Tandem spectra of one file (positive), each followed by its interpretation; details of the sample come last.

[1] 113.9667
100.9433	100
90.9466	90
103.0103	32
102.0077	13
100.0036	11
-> Reads as inorganic or metal-containing ion. Confidence 0.80. tR 7.0 min.

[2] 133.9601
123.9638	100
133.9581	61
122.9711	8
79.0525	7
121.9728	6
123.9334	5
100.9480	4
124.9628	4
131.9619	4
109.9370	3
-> Reads as inorganic or metal-containing ion. This scan alone may not settle the call. Confidence 0.56. tR 7.3 min.

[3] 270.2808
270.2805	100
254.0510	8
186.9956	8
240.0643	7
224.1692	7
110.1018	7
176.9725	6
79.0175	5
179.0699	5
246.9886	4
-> Best ion formula, uncertain: C17H36NO+. This scan alone may not settle the call. tR 7.3 min.

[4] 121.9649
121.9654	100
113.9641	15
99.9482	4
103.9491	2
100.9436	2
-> Reads as inorganic or metal-containing ion. Confidence 0.80. tR 7.4 min.

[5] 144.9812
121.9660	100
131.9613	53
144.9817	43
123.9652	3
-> Reads as inorganic or metal-containing ion. Confidence 0.80. tR 7.3 min.

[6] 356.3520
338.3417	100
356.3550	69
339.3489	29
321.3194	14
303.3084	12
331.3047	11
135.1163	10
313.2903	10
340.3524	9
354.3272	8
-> Neutral losses: H2O to 338.3417. Candidate ion formulas, none certain: C22H46NO2+ (33% of fragment height). Top candidate: [M+H]+ of C22H45NO2. If C22H46NO2+: assigned ions: 338.3417 C22H44NO+, 135.1163 C10H15+. tR 7.1 min.

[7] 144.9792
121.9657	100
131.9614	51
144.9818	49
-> Reads as inorganic or metal-containing ion. Confidence 0.80. tR 7.3 min.

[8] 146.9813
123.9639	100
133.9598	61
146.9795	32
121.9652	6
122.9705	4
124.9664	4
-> Reads as inorganic or metal-containing ion. Confidence 0.80. tR 7.1 min.

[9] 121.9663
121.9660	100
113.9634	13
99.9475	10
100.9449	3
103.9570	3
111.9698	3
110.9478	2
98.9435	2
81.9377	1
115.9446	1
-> Reads as inorganic or metal-containing ion. Confidence 0.80. tR 7.2 min.

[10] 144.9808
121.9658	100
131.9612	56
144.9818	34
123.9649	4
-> Reads as inorganic or metal-containing ion. Confidence 0.80. tR 7.3 min.

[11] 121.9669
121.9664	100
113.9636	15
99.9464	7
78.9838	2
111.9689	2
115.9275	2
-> Reads as inorganic or metal-containing ion. Confidence 0.80. tR 7.5 min.

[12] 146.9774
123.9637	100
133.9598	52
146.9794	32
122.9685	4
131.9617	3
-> Reads as inorganic or metal-containing ion. Confidence 0.80. tR 7.6 min.

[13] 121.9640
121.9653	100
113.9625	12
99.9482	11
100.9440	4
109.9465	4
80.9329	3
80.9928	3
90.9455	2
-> Reads as inorganic or metal-containing ion. Confidence 0.80. tR 7.2 min.

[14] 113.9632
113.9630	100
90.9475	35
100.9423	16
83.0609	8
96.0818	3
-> Reads as iron adduct ion (FeC2H4NO+). This scan alone may not settle the call. Confidence 0.93. tR 7.0 min.

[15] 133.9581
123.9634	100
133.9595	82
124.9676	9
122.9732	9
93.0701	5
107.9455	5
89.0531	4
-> Reads as inorganic or metal-containing ion. Confidence 0.80. tR 7.5 min.

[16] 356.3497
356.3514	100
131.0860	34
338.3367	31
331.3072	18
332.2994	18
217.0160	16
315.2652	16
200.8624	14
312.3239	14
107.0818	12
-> Ion formula C22H46NO2+; adduct and structure open. This scan alone may not settle the call. tR 7.0 min.

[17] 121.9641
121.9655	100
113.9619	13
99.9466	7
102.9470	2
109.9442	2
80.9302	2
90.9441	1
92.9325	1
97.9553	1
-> Reads as inorganic or metal-containing ion. Confidence 0.80. tR 7.3 min.

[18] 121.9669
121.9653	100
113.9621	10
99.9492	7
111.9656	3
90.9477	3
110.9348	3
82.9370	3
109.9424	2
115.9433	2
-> Reads as inorganic or metal-containing ion. Confidence 0.80. tR 7.4 min.

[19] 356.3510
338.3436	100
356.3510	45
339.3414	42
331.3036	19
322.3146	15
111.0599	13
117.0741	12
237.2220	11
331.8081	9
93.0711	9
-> Ion formula C22H46NO2+; adduct and structure open. tR 7.1 min.

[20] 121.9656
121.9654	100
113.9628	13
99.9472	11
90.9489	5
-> Reads as inorganic or metal-containing ion. Confidence 0.80. tR 7.3 min.

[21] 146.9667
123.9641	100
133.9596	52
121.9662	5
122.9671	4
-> Reads as inorganic or metal-containing ion. Confidence 0.80. tR 7.5 min.

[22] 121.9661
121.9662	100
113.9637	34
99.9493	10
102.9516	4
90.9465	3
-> Reads as inorganic or metal-containing ion. Confidence 0.80. tR 7.1 min.

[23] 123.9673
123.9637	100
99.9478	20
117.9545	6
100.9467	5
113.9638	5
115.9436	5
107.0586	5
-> Reads as inorganic or metal-containing ion. This scan alone may not settle the call. Confidence 0.55. tR 7.4 min.

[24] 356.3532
338.3414	100	C22H44NO+
356.3561	30
331.3036	17
339.3482	12
332.3081	11
340.3548	11
338.3006	9
97.1013	9	C7H13+
198.1824	9
99.0627	8
-> Ion C22H46NO2+, likely [M+H]+ of C22H45NO2; structure open. Confidence 0.74. tR 7.1 min.

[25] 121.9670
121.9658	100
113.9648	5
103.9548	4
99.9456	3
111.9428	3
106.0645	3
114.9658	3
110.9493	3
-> Reads as inorganic or metal-containing ion. This scan alone may not settle the call. Confidence 0.77. tR 7.5 min.

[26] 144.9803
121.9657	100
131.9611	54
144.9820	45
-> Reads as inorganic or metal-containing ion. Confidence 0.80. tR 7.1 min.

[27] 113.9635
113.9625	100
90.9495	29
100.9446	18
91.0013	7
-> Reads as iron adduct ion (FeC2H4NO+). This scan alone may not settle the call. Confidence 0.94. tR 7.3 min.

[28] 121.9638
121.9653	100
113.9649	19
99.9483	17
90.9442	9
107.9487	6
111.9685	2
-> Reads as inorganic or metal-containing ion. This scan alone may not settle the call. Confidence 0.72. tR 7.1 min.

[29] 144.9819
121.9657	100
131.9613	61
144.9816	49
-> Reads as inorganic or metal-containing ion. Confidence 0.80. tR 7.3 min.

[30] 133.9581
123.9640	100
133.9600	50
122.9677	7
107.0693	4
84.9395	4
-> Reads as inorganic or metal-containing ion. Confidence 0.80. tR 7.2 min.

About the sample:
Mass spectrometer: maXis
Study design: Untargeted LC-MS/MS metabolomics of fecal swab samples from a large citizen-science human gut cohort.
Sample metadata: run type: blank
Data set: AmericanGut3K dataset
Keywords: Fecal
Accession: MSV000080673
